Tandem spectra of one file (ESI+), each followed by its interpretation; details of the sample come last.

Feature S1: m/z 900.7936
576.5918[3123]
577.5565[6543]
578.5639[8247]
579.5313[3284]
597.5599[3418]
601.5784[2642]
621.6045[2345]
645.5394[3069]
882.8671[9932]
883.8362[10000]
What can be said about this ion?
Ion formula probably C57H106NO6+. Retention time: 69.0 min.

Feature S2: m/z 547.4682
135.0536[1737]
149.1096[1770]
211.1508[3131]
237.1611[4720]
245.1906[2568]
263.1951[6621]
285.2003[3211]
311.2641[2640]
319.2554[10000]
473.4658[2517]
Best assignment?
Composition C35H63O4+; not identified further. A better scan would help confirm this. Some main peaks are unassigned, so the spectrum may be mixed. Retention time: 69.0 min.

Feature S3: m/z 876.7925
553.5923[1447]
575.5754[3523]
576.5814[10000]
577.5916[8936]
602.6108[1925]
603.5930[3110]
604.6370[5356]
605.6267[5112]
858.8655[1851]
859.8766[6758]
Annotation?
Ion formula probably C55H106NO6+. Class: Glycerolipids. A better scan would help confirm this. (p = 0.85). Retention time: 69.6 min.
Peak formulas, by exact mass: 575.5754 C39H75O2+; 577.5916 C39H77O2+; 604.6370 C41H82NO+

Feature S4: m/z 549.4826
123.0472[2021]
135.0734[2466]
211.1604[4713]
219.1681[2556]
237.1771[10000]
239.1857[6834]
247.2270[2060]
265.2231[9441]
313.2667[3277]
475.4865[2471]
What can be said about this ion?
Composition C35H65O4+; not identified further. A better scan would help confirm this. Some main peaks are unassigned, so the spectrum may be mixed. Retention time: 69.8 min.

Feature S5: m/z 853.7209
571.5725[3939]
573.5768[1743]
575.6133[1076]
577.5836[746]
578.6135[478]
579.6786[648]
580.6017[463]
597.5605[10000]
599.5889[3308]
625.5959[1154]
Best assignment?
Composition C53H98NaO6+; not identified further. A better scan would help confirm this. Retention time: 69.9 min.

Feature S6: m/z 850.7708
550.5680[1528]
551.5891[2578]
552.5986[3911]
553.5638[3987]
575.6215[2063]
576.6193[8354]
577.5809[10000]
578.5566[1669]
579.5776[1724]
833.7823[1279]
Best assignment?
Ion formula probably C53H102NO6+. The selected precursor is its M+2 isotope peak. Retention time: 70.1 min.

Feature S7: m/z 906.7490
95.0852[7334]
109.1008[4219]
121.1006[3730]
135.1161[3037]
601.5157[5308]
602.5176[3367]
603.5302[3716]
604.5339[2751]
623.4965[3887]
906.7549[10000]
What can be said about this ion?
Ion formula probably C58H100NO6+. A better scan would help confirm this. (p = 0.75). Retention time: 70.2 min.
Peak formulas, by exact mass: 95.0852 C7H11+; 109.1008 C8H13+; 121.1006 C9H13+; 135.1161 C10H15+; 601.5157 C39H69O4+; 603.5302 C39H71O4+; 906.7549 C58H100NO6+ precursor

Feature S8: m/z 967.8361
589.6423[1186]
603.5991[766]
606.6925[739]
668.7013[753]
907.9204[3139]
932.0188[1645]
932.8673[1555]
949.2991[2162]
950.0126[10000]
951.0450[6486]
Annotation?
Ion formula probably C61H111N2O6+. Another ion of the same compound would help confirm this. Some main peaks are unassigned, so the spectrum may be mixed. Retention time: 70.3 min.

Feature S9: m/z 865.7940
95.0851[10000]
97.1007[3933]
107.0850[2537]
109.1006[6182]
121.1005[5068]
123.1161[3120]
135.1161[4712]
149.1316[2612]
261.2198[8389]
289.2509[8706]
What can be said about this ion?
By mass alone: 149.1316 C11H17+, 135.1161 C10H15+, 123.1161 C9H15+, 121.1005 C9H13+, 109.1006 C8H13+, 107.0850 C8H11+, 97.1007 C7H13+, 95.0851 C7H11+. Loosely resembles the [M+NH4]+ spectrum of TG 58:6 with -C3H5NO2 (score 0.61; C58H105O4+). Retention time: 70.3 min.

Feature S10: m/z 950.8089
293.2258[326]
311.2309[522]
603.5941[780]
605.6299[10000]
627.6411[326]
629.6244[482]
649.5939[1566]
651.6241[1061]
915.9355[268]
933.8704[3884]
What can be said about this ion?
Ion formula probably C61H108NO6+. Retention time: 70.3 min.

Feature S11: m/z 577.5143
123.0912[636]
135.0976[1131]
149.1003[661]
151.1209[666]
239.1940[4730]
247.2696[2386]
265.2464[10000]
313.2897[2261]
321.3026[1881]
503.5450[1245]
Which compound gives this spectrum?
Composition C37H69O4+; not identified further. A better scan would help confirm this. Retention time: 70.7 min.

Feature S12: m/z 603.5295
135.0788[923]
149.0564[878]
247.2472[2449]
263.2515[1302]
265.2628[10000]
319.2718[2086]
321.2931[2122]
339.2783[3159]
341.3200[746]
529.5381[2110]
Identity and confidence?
Composition C39H71O4+; not identified further. A better scan would help confirm this. Some main peaks are unassigned, so the spectrum may be mixed. Retention time: 70.9 min.

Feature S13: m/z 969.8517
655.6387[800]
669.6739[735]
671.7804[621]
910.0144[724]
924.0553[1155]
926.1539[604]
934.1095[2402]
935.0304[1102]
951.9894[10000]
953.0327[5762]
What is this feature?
Composition C61H113N2O6+; not identified further. Another ion of the same compound would help confirm this. Some main peaks are unassigned, so the spectrum may be mixed. Retention time: 70.9 min.

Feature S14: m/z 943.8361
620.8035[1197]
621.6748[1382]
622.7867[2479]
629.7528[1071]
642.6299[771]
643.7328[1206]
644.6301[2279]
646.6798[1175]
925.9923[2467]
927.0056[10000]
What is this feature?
Ion formula probably C59H111N2O6+. Another ion of the same compound would help confirm this. Retention time: 71.0 min.

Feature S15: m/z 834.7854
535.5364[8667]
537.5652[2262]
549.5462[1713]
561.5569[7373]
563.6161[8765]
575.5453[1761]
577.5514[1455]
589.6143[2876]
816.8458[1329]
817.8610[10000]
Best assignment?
Ion formula probably C53H104NO5+. Retention time: 71.2 min.

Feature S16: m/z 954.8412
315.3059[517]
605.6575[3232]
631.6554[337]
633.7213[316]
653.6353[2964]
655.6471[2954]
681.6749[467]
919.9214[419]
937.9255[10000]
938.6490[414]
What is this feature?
Ion formula probably C61H112NO6+. Some main peaks are unassigned, so the spectrum may be mixed. Retention time: 71.2 min.

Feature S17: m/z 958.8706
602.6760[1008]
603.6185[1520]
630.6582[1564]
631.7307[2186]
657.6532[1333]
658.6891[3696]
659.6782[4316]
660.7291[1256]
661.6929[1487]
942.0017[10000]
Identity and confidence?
Ion formula probably C61H116NO6+. Retention time: 71.4 min.

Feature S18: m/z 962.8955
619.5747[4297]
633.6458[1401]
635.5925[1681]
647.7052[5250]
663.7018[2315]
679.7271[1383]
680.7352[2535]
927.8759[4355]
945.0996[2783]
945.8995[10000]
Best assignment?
Ion formula probably C61H118NO6+. The selected precursor is its M+2 isotope peak. Retention time: 71.6 min.

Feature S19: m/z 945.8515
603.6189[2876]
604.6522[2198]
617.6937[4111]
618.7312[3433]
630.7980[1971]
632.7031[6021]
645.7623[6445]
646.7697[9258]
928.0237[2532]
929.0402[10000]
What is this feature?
Composition C59H113N2O6+; not identified further. Another ion of the same compound would help confirm this. Retention time: 71.7 min.

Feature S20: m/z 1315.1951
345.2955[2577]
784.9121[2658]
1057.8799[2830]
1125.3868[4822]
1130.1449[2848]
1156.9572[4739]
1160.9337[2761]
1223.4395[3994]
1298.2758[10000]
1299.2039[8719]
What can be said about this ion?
Ion formula probably C90H156NO4+. Another ion of the same compound would help confirm this. Some main peaks are unassigned, so the spectrum may be mixed. Retention time: 71.8 min.

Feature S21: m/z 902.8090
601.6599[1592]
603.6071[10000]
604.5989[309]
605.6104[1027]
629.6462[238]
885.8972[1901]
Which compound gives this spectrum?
Ion formula probably C57H108NO6+. Retention time: 71.9 min.
Peak formulas, by exact mass: 601.6599 C43H85+; 603.6071 C41H79O2+

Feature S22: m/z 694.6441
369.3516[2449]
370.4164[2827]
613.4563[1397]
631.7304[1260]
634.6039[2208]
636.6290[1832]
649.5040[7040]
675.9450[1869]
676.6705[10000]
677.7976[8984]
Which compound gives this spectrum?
Ion formula probably C47H84NO2+. Some main peaks are unassigned, so the spectrum may be mixed. Retention time: 71.9 min.

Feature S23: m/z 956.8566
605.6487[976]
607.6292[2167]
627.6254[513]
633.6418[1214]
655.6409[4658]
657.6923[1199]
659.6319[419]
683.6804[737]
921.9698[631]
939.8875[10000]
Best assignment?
Ion formula probably C61H114NO6+. A better scan would help confirm this. Some main peaks are unassigned, so the spectrum may be mixed. Retention time: 71.9 min.

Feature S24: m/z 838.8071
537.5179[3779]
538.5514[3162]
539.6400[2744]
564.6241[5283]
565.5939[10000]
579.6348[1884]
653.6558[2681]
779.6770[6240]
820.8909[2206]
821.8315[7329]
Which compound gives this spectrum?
Ion formula probably C53H106NO5+. The selected precursor is its M+2 isotope peak. Retention time: 72.0 min.

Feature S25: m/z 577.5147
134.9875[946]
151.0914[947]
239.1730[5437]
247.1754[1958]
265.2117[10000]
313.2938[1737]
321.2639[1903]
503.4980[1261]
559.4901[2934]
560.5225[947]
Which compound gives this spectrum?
Composition C37H69O4+; not identified further. A better scan would help confirm this. Retention time: 72.0 min.

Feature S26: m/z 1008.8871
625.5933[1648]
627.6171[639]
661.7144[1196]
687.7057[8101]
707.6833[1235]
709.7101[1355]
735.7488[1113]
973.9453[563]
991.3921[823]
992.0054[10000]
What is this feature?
Ion formula probably C65H118NO6+. Retention time: 72.1 min.

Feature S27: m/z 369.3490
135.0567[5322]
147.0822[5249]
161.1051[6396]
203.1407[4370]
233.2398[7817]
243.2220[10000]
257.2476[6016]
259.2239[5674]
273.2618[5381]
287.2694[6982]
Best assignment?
Composition C27H45+; not identified further. A better scan would help confirm this. Some main peaks are unassigned, so the spectrum may be mixed. Retention time: 72.3 min.

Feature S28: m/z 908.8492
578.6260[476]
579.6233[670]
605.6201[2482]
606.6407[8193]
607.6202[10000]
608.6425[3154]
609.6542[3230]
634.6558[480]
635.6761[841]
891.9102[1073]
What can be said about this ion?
Ion formula probably C57H112NO6+. The selected precursor is its M+2 isotope peak. Retention time: 72.4 min.

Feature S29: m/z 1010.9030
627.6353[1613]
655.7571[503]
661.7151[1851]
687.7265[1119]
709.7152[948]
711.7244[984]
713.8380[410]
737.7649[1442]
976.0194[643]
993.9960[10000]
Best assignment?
Ion formula probably C65H120NO6+. Some main peaks are unassigned, so the spectrum may be mixed. Retention time: 72.5 min.

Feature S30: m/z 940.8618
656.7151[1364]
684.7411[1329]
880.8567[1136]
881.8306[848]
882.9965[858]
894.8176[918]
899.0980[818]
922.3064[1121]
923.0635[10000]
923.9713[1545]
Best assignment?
Ion formula probably C61H114NO5+. Another ion of the same compound would help confirm this. Retention time: 72.6 min.

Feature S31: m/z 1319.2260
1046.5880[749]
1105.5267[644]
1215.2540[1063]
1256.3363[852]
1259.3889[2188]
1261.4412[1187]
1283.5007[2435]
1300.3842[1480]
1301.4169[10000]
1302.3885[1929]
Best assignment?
Ion formula probably C90H160NO4+. Another ion of the same compound would help confirm this. Retention time: 72.7 min.

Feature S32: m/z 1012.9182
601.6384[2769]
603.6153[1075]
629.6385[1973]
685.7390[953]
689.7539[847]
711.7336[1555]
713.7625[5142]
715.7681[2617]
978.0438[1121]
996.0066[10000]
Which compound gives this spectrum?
Composition C65H122NO6+; not identified further. A better scan would help confirm this. Retention time: 72.9 min.

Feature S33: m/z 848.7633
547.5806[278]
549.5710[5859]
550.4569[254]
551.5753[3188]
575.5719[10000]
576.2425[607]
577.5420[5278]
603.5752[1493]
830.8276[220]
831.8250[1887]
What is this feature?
Ion formula probably C53H102NO6+. (p = 0.64). Retention time: 72.9 min.
Peak formulas, by exact mass: 551.5753 C37H75O2+; 575.5719 C39H75O2+

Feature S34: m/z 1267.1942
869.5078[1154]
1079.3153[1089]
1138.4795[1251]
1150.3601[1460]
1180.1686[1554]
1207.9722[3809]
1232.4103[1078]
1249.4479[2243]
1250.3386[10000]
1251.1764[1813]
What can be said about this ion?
Ion formula probably C86H156NO4+. Another ion of the same compound would help confirm this. Retention time: 73.0 min.

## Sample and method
Organism: Mus musculus
MS platform: LTQ Orbitrap Velos Pro
Method: lipidomics LC-MS/MS positive mode, LTQ Orbitrap Velos Pro
Material: lung
Time: 1 days
Study: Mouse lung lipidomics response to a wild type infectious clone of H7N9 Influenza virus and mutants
